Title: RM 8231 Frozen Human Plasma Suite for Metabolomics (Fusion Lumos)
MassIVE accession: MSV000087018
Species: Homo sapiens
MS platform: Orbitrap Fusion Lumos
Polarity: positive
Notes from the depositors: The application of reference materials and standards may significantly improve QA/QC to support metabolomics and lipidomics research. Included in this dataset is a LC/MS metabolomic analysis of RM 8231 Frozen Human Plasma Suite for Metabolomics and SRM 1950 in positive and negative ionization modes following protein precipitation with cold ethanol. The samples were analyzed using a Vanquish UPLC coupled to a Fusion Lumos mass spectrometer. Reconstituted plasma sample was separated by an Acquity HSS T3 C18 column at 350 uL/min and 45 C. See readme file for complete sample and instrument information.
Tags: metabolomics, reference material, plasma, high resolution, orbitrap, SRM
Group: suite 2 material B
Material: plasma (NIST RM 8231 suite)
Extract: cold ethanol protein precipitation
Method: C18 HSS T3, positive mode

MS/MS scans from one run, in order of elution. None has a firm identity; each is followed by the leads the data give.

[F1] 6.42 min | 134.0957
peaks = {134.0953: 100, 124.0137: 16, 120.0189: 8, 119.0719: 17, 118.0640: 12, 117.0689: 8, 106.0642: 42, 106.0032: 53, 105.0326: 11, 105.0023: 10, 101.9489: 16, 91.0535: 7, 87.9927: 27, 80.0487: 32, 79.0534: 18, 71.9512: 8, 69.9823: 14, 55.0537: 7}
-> Composition C9H12N+; not identified further.

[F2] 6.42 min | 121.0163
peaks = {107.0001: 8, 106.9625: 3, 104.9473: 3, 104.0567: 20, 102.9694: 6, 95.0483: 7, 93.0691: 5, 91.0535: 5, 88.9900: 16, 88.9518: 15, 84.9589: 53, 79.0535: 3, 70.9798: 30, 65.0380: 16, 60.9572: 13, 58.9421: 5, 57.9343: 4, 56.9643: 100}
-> Probably not a sample metabolite as such: calcium adduct ion, CaC2H9O3+. Estimated probability 0.84.

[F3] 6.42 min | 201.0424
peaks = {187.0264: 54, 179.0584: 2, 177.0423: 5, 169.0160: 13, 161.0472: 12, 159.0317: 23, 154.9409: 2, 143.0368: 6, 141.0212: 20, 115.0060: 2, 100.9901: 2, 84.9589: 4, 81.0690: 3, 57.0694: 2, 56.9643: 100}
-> Probably not a sample metabolite as such: calcium adduct ion, CaC7H13O4+. Estimated probability 0.81.

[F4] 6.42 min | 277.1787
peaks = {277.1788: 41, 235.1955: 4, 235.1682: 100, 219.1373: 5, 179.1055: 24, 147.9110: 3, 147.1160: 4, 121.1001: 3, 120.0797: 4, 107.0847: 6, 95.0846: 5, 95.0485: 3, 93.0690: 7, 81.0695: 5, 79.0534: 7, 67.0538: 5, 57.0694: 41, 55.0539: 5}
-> C17H25O3+; most likely C17H24O3 as [M+H]+. No structure assigned. Estimated probability 0.79.
Peak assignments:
55.0539 C4H7+
57.0694 C4H9+
67.0538 C5H7+
79.0534 C6H7+
81.0695 C6H9+
93.0690 C7H9+
95.0846 C7H11+
107.0847 C8H11+
147.1160 C11H15+
179.1055 C11H15O2+ (loss of C6H10O)
219.1373 C14H19O2+ (loss of C3H6O)
235.1682 C15H23O2+ (loss of C2H2O)
277.1788 precursor
Chance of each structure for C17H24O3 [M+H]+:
(2,6-ditert-butyl-4-formylphenyl) acetate, CC(=O)Oc1c(C(C)(C)C)cc(C=O)cc1C(C)(C)C, p=0.28
(2,4-ditert-butyl-6-formylphenyl) acetate, CC(=O)Oc1c(C=O)cc(C(C)(C)C)cc1C(C)(C)C, p=0.05
(3,6-ditert-butyl-2-formylphenyl) acetate, CC(=O)Oc1c(C(C)(C)C)ccc(C(C)(C)C)c1C=O, p=0.03
CC(=O)OC=C1C=C(C(C)(C)C)C(=O)C(C(C)(C)C)=C1, p=0.03
other, p=0.61

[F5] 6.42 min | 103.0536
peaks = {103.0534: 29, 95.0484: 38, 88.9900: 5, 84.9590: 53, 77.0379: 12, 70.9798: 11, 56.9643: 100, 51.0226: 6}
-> Composition C8H7+; not identified further. May be an in-source fragment. Much of the strong signal is not assigned to this ion.

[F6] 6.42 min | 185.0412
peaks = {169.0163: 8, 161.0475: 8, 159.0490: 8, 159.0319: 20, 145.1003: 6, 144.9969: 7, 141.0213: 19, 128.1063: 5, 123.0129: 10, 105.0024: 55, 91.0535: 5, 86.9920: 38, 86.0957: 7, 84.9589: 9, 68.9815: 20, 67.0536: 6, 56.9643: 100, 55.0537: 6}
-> Tentative composition C6H10NaO5+. The call may need more than this one scan. Much of the strong signal is not assigned to this ion.

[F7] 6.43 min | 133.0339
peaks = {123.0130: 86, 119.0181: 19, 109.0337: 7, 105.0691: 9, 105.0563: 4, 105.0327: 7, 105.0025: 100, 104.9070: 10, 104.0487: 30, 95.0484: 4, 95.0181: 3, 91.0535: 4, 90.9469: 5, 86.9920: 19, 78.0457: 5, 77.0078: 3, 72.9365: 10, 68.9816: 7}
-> Probably not a sample metabolite as such: magnesium adduct ion, MgC3H9O4+. Estimated probability 0.97.

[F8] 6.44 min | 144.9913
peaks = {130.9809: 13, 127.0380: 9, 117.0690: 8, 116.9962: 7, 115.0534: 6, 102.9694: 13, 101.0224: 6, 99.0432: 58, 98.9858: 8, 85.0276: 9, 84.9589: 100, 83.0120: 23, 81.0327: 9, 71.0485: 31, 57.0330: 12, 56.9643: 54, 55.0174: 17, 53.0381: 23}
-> Fragments with one fitting formula: 83.0120 C4H3O2+.

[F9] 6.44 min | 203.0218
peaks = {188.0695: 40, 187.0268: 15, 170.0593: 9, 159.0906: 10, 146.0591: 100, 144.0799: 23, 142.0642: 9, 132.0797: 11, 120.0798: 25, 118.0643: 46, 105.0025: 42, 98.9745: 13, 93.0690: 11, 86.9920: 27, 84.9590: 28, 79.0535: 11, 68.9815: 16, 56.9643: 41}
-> Probably not a sample metabolite as such: calcium adduct ion, CaC7H10NO2Na+. Estimated probability 0.55.

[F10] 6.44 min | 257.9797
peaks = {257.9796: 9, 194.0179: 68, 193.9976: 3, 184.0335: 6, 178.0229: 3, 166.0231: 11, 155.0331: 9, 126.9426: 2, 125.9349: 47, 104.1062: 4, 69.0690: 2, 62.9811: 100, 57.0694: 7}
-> Fragments with one fitting formula: 166.0231 C6H4N3O3+, 57.0694 C4H9+.

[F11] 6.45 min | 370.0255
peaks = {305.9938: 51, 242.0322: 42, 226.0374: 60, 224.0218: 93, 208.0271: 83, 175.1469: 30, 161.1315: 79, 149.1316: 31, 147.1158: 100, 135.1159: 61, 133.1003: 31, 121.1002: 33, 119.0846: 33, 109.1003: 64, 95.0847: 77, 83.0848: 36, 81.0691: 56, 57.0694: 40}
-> Fragments with one fitting formula: 161.1315 C12H17+, 149.1316 C11H17+, 147.1158 C11H15+, 135.1159 C10H15+, 133.1003 C10H13+, 121.1002 C9H13+, 119.0846 C9H11+, 109.1003 C8H13+, 95.0847 C7H11+, 83.0848 C6H11+, 81.0691 C6H9+, 57.0694 C4H9+.

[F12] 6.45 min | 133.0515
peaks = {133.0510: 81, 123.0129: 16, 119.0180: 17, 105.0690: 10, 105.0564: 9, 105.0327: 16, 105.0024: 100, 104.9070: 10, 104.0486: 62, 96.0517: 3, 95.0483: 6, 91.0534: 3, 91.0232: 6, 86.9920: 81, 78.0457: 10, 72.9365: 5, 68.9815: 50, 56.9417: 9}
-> Fragments with one fitting formula: 104.0486 C7H6N+.

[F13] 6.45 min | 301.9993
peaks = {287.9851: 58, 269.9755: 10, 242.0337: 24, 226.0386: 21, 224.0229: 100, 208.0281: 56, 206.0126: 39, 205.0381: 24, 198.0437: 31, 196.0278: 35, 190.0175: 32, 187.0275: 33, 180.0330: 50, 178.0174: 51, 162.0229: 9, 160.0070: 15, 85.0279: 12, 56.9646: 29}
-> Probably not a sample metabolite as such: calcium adduct ion, CaC9H12NO6S+. Estimated probability 0.65.

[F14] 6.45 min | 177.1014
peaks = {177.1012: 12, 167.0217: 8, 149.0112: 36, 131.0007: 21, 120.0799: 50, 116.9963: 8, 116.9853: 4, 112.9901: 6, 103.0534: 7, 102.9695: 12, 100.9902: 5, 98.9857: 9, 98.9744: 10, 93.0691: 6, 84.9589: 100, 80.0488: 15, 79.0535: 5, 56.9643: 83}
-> Composition C10H13N2O+; not identified further. May be an in-source fragment. Much of the strong signal is not assigned to this ion.

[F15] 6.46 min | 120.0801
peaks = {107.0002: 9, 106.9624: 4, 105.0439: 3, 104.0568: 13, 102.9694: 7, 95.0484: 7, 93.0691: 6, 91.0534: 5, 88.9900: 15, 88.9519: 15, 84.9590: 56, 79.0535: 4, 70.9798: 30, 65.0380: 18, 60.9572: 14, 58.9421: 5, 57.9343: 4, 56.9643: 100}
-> Composition C8H10N+; not identified further. This scan alone may not settle the call. Much of the strong signal is not assigned to this ion.

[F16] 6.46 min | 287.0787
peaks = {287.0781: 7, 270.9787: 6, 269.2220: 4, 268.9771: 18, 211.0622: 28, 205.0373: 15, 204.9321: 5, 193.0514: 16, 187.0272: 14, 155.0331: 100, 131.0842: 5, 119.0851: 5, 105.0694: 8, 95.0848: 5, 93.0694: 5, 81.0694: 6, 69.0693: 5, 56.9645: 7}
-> Fragments with one fitting formula: 155.0331 C7H7O4+, 131.0842 C10H11+, 105.0694 C8H9+, 95.0848 C7H11+, 93.0694 C7H9+, 81.0694 C6H9+.

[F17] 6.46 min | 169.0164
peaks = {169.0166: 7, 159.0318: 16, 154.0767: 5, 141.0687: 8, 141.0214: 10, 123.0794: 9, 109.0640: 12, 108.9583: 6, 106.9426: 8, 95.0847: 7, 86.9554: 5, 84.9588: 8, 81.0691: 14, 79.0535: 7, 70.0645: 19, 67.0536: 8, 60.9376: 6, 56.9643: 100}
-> Probably not a sample metabolite as such: calcium adduct ion, CaC6H9O3+. Estimated probability 0.58.

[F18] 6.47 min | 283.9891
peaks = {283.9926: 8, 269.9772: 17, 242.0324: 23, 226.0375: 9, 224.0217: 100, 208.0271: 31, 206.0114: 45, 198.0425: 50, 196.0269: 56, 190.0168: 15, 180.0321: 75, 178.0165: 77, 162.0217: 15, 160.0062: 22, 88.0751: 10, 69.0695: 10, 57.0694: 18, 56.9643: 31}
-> Probably not a sample metabolite as such: calcium adduct ion, CaC9H10NO5S+. Estimated probability 0.56.

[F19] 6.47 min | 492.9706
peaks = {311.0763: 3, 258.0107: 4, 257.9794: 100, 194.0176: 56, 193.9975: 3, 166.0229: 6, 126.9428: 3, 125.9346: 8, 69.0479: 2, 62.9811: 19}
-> Reads as inorganic or metal-containing ion. Estimated probability 0.80.

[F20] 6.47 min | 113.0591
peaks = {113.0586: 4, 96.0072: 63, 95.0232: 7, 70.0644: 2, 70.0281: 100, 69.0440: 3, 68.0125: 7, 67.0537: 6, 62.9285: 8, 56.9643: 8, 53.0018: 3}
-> C6H9O2+; most likely C6H8O2 as [M+H]+. No structure assigned. Much of the strong signal is not assigned to this ion.

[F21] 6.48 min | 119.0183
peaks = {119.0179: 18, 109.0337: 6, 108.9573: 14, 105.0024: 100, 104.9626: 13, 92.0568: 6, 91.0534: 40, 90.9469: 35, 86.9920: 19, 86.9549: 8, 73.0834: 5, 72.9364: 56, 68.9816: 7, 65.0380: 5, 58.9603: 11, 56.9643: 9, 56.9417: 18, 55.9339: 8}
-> Probably not a sample metabolite as such: magnesium adduct ion, MgC2H7O4+. Estimated probability 0.87.

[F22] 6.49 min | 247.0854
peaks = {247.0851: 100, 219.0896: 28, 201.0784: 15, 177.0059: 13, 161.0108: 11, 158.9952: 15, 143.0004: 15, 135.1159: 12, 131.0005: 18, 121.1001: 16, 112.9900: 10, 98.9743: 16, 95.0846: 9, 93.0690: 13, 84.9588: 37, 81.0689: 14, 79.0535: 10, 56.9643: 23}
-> Neutral losses: CO to 219.0896, CH2O2 to 201.0784. Fragments with one fitting formula: 135.1159 C10H15+, 121.1001 C9H13+, 95.0846 C7H11+, 93.0690 C7H9+, 81.0689 C6H9+, 79.0535 C6H7+.

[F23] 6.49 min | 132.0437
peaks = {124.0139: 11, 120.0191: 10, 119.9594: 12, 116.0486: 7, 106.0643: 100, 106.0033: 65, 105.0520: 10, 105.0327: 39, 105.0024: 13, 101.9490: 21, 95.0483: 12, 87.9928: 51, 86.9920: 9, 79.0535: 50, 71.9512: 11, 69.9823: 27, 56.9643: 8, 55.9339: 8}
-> Tentative composition C8H6NO+. Much of the strong signal is not assigned to this ion.

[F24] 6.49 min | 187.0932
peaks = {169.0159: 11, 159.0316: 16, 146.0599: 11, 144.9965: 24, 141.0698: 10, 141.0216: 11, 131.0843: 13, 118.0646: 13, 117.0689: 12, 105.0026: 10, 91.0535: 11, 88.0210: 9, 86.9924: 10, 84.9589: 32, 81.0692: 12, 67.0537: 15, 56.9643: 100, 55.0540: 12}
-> Fragments with one fitting formula: 118.0646 C8H8N+.

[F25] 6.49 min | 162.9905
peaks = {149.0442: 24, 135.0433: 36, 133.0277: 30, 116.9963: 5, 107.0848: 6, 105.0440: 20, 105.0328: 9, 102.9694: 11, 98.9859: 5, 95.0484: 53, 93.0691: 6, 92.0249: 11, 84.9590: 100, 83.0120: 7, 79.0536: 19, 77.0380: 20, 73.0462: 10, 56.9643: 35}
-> Probably not a sample metabolite as such: calcium adduct ion, CaC3H7O5+. Estimated probability 0.51.
